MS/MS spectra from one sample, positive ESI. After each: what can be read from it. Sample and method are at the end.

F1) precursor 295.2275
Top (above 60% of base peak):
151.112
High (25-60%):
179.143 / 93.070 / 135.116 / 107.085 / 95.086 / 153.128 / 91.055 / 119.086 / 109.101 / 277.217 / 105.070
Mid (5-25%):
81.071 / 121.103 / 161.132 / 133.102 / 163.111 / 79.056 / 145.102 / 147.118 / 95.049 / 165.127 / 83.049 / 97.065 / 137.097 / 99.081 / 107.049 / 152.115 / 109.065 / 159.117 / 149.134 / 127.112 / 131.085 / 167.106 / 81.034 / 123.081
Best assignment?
Ion C18H31O3+, likely [M+H]+ of C18H30O3; structure open. Elutes at 435 s.
Peak formulas, by exact mass: m/z 277.217 C18H29O2+ (loss of H2O) | m/z 179.143 C12H19O+ | m/z 167.106 C10H15O2+ | m/z 165.127 C11H17O+ | m/z 163.111 C11H15O+ | m/z 161.132 C12H17+ | m/z 159.117 C12H15+ | m/z 153.128 C10H17O+ | m/z 151.112 C10H15O+ | m/z 147.118 C11H15+ | m/z 145.102 C11H13+ | m/z 137.097 C9H13O+ | m/z 135.116 C10H15+ | m/z 133.102 C10H13+ | m/z 131.085 C10H11+ | m/z 127.112 C8H15O+ | m/z 123.081 C8H11O+ | m/z 119.086 C9H11+ | m/z 109.101 C8H13+ | m/z 109.065 C7H9O+ | m/z 107.085 C8H11+ | m/z 107.049 C7H7O+ | m/z 105.070 C8H9+ | m/z 99.081 C6H11O+ | m/z 97.065 C6H9O+ | m/z 95.086 C7H11+ | m/z 95.049 C6H7O+ | m/z 93.070 C7H9+ | m/z 91.055 C7H7+ | m/z 83.049 C5H7O+ | m/z 81.071 C6H9+ | m/z 81.034 C5H5O+

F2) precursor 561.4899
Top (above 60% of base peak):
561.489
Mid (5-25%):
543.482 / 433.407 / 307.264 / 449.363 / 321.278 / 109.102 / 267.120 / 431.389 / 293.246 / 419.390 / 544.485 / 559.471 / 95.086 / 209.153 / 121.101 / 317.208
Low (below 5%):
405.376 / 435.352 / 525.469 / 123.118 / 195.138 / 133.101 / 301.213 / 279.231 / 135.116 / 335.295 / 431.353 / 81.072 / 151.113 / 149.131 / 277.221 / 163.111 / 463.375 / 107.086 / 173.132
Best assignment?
The ion is C36H65O4+. Elutes at 439 s.
Peak formulas, by exact mass: m/z 561.489 precursor | m/z 525.469 C36H61O2+ (loss of 2 H2O) | m/z 449.363 C28H49O4+ | m/z 433.407 C29H53O2+ | m/z 431.389 C29H51O2+ | m/z 431.353 C28H47O3+ | m/z 419.390 C28H51O2+ | m/z 405.376 C27H49O2+ | m/z 335.295 C22H39O2+ | m/z 321.278 C21H37O2+ | m/z 307.264 C20H35O2+ | m/z 293.246 C19H33O2+ | m/z 279.231 C18H31O2+ | m/z 209.153 C13H21O2+ | m/z 195.138 C12H19O2+ | m/z 173.132 C13H17+ | m/z 163.111 C11H15O+ | m/z 135.116 C10H15+ | m/z 133.101 C10H13+ | m/z 121.101 C9H13+ | m/z 109.102 C8H13+ | m/z 107.086 C8H11+ | m/z 95.086 C7H11+

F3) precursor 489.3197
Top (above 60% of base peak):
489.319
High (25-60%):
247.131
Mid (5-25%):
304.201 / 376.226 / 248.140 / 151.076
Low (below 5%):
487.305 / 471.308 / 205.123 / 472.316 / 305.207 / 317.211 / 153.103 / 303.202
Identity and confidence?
Losses from the precursor: H2O to 471.308. Fragments with one fitting formula: 153.103 C8H13N2O+. Tentative formulas, best first: C25H41N6O4+ (100% of fragment height). Elutes at 448 s.

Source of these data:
Source given for the study: food metagenome
Acquired on: maXis
Method: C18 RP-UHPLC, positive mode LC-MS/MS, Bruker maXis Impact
Food description: High Cu herbivore pellet
Material: Grain_mixtures_zoo_foods_soy_base
Extract: ethanol
Data set: GFOP - Food - Plate22 grain complex
